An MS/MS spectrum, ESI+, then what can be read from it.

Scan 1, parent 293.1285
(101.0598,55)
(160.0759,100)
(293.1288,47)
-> C18H17N2O2+; most likely C18H16N2O2 as [M+H]+. No structure assigned. Estimated probability 0.76. RT 377 s.
Candidates for C18H16N2O2 [M+H]+, with the chance of each: 2-[2-(3-oxo-1H-isoindol-2-yl)ethyl]-3H-isoindol-1-one, O=C1c2ccccc2CN1CCN1Cc2ccccc2C1=O: 0.22; not listed: 0.78
Peaks: 293.1288 C18H17N2O2+ (precursor); 160.0759 C10H10NO+ (C8H7NO lost); 101.0598 C5H9O2+ (C13H8N2 lost)

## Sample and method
Source given for the study: environmental samples
Instrument: Q Exactive
Study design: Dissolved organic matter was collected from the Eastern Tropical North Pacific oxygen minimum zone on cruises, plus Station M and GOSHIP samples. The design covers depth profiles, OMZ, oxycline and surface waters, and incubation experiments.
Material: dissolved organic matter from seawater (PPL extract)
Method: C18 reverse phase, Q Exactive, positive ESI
Extract: solid phase extraction (PPL), methanol
Title: Lab ETNP 2017 and 2018
Tags: DOM, marine metabolomes
